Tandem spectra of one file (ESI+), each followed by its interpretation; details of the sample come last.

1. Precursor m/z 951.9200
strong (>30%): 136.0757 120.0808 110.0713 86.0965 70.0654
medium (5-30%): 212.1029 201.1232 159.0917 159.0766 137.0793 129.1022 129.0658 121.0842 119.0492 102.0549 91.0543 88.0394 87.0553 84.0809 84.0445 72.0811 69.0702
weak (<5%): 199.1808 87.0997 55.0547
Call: Small ions: 136.0757 C8H10NO+, 120.0808 C8H10N+, 110.0713 C5H8N3+, 86.0965 C5H12N+, 70.0654 C4H8N+. Eluted at 4.3 min.

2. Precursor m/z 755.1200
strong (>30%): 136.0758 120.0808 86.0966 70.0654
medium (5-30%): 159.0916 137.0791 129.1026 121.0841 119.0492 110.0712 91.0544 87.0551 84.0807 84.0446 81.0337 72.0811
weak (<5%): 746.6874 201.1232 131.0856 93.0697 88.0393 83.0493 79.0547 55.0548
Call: Small ions: 136.0758 C8H10NO+, 120.0808 C8H10N+, 86.0966 C5H12N+, 72.0811 C4H10N+, 70.0654 C4H8N+. Eluted at 4.3 min.

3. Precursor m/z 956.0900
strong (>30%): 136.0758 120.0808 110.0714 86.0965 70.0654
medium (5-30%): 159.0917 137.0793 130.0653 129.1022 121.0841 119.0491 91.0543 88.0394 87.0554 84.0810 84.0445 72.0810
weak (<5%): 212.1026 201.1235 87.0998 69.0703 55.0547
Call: Small ions: 136.0758 C8H10NO+, 120.0808 C8H10N+, 110.0714 C5H8N3+, 86.0965 C5H12N+, 70.0654 C4H8N+. Eluted at 4.2 min.

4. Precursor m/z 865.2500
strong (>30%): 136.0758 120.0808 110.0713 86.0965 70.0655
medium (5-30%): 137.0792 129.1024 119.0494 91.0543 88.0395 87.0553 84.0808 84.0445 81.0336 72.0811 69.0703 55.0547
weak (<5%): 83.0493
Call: Small ions: 136.0758 C8H10NO+, 120.0808 C8H10N+, 110.0713 C5H8N3+, 86.0965 C5H12N+, 70.0655 C4H8N+. Eluted at 4.3 min.

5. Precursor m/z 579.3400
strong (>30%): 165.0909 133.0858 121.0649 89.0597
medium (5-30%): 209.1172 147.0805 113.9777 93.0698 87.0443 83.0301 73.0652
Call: [M+H]+ of C28H50O12; best candidate, uncertain: OCCOCCOCCOCCOCCOCCOCCOCCOCCOCCOCCOc1ccccc1. Likely class: Phenol ethers. Eluted at 4.2 min.
Structure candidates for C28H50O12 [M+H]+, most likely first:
- 0.68 OCCOCCOCCOCCOCCOCCOCCOCCOCCOCCOCCOc1ccccc1
- 0.32 not listed

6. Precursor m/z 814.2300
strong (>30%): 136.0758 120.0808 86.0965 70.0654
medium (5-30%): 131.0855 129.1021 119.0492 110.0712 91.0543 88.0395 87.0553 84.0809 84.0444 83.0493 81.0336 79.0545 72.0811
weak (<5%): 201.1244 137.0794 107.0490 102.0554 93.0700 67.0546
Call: Small ions: 136.0758 C8H10NO+, 120.0808 C8H10N+, 86.0965 C5H12N+, 72.0811 C4H10N+, 70.0654 C4H8N+. Eluted at 4.2 min.

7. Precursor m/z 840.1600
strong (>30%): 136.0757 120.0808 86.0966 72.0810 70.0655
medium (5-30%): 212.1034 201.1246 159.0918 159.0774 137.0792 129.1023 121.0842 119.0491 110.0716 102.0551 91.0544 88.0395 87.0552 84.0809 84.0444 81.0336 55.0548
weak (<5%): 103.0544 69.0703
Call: Small ions: 136.0757 C8H10NO+, 120.0808 C8H10N+, 86.0966 C5H12N+, 72.0810 C4H10N+, 70.0655 C4H8N+. Eluted at 4.4 min.

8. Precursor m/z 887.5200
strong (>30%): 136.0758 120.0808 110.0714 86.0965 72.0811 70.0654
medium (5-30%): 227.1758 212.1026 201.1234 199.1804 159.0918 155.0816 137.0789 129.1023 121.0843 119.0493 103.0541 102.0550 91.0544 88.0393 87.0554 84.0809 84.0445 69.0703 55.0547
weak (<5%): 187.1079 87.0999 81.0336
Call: Small ions: 136.0758 C8H10NO+, 120.0808 C8H10N+, 86.0965 C5H12N+, 72.0811 C4H10N+, 70.0654 C4H8N+. Eluted at 4.3 min.

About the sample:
Species: Homo sapiens
Instrument: Q Exactive
Preparation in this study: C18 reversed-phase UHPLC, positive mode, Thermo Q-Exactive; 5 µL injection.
Time: waking
Method: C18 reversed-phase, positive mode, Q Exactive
Dataset: SEED - - part 1 Jan 2018
Accession: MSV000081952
